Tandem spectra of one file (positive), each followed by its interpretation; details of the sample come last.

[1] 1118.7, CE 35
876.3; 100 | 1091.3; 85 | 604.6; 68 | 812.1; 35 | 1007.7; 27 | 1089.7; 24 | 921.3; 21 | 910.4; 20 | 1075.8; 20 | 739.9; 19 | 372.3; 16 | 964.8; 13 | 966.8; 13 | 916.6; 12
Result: Ion formula probably C60H96N9O11+. Another ion of the same compound would help confirm this. tR 2590 s.

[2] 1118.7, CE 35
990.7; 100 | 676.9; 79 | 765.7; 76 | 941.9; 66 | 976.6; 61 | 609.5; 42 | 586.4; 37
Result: Ion formula probably C60H96N9O11+. Another ion of the same compound would help confirm this. tR 2562 s.

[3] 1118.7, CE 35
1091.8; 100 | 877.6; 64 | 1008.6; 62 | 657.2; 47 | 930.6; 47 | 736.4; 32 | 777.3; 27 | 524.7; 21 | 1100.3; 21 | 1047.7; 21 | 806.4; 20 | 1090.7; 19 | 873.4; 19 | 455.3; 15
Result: Ion formula probably C60H96N9O11+. Another ion of the same compound would help confirm this. tR 2573 s.

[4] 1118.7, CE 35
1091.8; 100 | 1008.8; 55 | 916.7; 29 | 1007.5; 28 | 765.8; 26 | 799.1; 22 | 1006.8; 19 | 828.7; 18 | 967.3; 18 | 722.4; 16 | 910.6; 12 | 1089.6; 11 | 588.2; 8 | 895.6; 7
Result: Ion formula probably C60H96N9O11+. Another ion of the same compound would help confirm this. tR 2577 s.

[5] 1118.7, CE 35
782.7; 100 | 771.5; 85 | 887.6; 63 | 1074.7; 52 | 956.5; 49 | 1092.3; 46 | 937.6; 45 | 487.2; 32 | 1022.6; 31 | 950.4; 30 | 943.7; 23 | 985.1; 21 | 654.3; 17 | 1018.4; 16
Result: Ion formula probably C60H96N9O11+. Another ion of the same compound would help confirm this. tR 2554 s.

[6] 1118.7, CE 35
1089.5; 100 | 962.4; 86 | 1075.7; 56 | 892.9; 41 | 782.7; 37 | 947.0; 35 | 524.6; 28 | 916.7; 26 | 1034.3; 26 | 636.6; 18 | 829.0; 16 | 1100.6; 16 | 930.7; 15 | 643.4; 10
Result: Ion formula probably C60H96N9O11+. Another ion of the same compound would help confirm this. tR 2575 s.

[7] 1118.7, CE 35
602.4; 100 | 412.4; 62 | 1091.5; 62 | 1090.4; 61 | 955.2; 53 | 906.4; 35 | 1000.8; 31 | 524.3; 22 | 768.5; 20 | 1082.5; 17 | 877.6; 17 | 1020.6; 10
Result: Ion formula probably C60H96N9O11+. Another ion of the same compound would help confirm this. tR 2556 s.

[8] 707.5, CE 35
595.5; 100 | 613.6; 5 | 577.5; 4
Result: Ion formula probably C38H69NaO8P+. Another ion of the same compound would help confirm this. tR 2571 s.

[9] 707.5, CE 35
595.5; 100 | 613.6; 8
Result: Tentatively the lipid PA 35:3 (C38H69O8P, [M+Na]+). Another ion of the same compound would help confirm this. tR 2555 s.

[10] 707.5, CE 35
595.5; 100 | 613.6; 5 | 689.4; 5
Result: Ion formula probably C40H68O8P+. tR 2567 s.
Possible structures for C40H67O8P [M+H]+ (probability): CCC=CCC=CCC=CCCCCCCCC(=O)OCC(COP(=O)(O)OC)OC(=O)CCCCCCCC=CCC=CCC=CCC (11%) | CCC=CCC=CCC=CCCCCCCCCCC(=O)OC(COC(=O)CCCCCC=CCC=CCC=CCC)COP(=O)(O)OC (9%) | CCC=CCC=CCC=CCC=CCC=CCCCCCC(=O)OC(COC(=O)CCCCCCCC=CCCCC)COP(=O)(O)OC (8%) | CCC=CCC=CCC=CCC=CCCC(=O)OC(COC(=O)CCCCCCCCCC=CCC=CCCCCC)COP(=O)(O)OC (4%) | none of these (68%)

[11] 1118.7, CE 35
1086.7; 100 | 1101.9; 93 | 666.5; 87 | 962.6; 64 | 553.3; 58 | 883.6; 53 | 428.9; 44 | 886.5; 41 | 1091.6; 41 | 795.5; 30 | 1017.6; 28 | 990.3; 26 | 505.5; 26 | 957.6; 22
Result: Ion formula probably C60H96N9O11+. Another ion of the same compound would help confirm this. tR 2552 s.

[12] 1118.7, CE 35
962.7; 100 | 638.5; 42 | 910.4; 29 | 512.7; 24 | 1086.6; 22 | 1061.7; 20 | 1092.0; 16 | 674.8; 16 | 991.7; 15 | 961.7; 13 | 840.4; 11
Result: [M+NH4]+ of C60H92N8O11; a weak lead is Aureobasidin A, CCC(C)C1NC(=O)C2CCCN2C(=O)C(Cc2ccccc2)N(C)C(=O)C(Cc2ccccc2)NC(=O)C(C(C)C)N(C)C(=O)C(C(C)CC)OC(=O)C(C(C)(C)O)N(C)C(=O)C(CC(C)C)NC(=O)C(C(C)C)N(C)C1=O or something close to it. Another ion of the same compound would help confirm this. tR 2566 s.

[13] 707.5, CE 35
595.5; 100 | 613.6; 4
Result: Ion formula probably C38H69NaO8P+. Another ion of the same compound would help confirm this. tR 2563 s.

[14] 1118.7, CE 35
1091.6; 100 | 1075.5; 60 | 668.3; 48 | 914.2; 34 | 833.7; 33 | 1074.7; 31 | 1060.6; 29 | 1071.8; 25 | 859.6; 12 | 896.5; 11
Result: Ion formula probably C60H96N9O11+. Another ion of the same compound would help confirm this. tR 2571 s.

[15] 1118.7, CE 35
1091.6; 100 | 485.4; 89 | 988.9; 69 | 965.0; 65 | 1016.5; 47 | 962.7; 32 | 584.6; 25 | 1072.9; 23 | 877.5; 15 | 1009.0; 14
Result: Ion formula probably C60H96N9O11+. Another ion of the same compound would help confirm this. tR 2586 s.

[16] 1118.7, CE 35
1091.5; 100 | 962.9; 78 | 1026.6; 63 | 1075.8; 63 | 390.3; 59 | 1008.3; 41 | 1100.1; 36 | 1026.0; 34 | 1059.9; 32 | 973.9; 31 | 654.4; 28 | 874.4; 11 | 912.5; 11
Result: Ion formula probably C60H96N9O11+. Another ion of the same compound would help confirm this. tR 2558 s.

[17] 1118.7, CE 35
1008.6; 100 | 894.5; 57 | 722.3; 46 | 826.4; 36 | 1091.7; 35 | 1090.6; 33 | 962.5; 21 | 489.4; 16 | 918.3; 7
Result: Ion formula probably C60H96N9O11+. Another ion of the same compound would help confirm this. tR 2569 s.

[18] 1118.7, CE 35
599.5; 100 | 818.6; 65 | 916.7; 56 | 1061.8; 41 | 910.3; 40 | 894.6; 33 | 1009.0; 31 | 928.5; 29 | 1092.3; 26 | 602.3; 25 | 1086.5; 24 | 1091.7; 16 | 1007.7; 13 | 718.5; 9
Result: Ion formula probably C60H96N9O11+. Another ion of the same compound would help confirm this. tR 2581 s.

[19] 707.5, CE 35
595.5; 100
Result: Ion formula probably C38H69NaO8P+. Another ion of the same compound would help confirm this. tR 2561 s.

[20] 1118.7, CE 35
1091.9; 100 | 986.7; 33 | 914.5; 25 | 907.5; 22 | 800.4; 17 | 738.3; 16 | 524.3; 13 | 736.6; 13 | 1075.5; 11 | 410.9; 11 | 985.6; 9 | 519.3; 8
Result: Ion formula probably C60H96N9O11+. Another ion of the same compound would help confirm this. tR 2584 s.

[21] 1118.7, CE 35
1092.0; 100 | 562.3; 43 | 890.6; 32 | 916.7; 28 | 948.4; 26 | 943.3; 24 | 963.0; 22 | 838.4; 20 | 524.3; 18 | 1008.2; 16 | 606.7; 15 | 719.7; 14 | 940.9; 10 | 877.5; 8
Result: Ion formula probably C60H96N9O11+. Another ion of the same compound would help confirm this. tR 2560 s.

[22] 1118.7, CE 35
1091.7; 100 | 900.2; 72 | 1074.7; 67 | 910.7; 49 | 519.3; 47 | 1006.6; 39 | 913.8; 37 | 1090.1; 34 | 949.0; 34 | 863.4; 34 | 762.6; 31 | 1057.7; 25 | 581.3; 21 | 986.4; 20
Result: Ion formula probably C60H96N9O11+. Another ion of the same compound would help confirm this. tR 2567 s.

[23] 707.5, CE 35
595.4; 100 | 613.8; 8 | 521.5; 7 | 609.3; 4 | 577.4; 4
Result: Ion formula probably C38H69NaO8P+. Another ion of the same compound would help confirm this. tR 2569 s.

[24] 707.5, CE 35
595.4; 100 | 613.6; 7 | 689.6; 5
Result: Tentatively the lipid PA 35:3 (C38H69O8P, [M+Na]+). Another ion of the same compound would help confirm this. tR 2554 s.

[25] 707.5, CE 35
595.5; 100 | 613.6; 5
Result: Ion formula probably C38H69NaO8P+. Another ion of the same compound would help confirm this. tR 2559 s.

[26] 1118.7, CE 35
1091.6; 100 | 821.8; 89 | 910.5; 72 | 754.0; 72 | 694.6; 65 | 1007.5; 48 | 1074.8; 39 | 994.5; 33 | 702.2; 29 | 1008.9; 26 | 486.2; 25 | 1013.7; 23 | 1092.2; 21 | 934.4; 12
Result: Ion formula probably C60H96N9O11+. Another ion of the same compound would help confirm this. tR 2564 s.

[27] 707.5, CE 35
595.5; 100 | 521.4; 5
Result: Ion formula probably C40H68O8P+. tR 2565 s.
Possible structures for C40H67O8P [M+H]+ (probability): CCC=CCC=CCC=CCC=CCCCCC(=O)OC(COC(=O)CCCCCCCC=CCC=CCCCCC)COP(=O)(O)OC (16%) | CCC=CCC=CCC=CCCCCCCCCCC(=O)OC(COC(=O)CCCCCC=CCC=CCC=CCC)COP(=O)(O)OC (7%) | CCC=CCC=CCC=CCC=CCCCCCCC(=O)OC(COC(=O)CCCCCCCC=CCC=CCCC)COP(=O)(O)OC (7%) | CCC=CCC=CCC=CCC=CCC=CCCCCCC(=O)OC(COC(=O)CCCCCCCC=CCCCC)COP(=O)(O)OC (6%) | CCC=CCC=CCC=CCCCCCCCC(=O)OCC(COP(=O)(O)OC)OC(=O)CCCCCCCC=CCC=CCC=CCC (6%) | none of these (58%)

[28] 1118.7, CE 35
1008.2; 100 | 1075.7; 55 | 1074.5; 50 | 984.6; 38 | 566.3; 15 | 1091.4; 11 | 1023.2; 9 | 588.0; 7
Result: Ion formula probably C60H96N9O11+. Another ion of the same compound would help confirm this. tR 2588 s.

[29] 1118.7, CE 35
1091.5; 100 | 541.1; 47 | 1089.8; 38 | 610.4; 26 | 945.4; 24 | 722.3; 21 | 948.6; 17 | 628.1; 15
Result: Ion formula probably C60H96N9O11+. Another ion of the same compound would help confirm this. tR 2579 s.

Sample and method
Source given for the study: Brassica oleracea var. capitata
Mass spectrometer: LTQ-FT (Thermo Fisher Scientific)
Sample: cultivar: Kinkei201gou; tissue: leaf; organism: Brassica oleracea var. capitata
Data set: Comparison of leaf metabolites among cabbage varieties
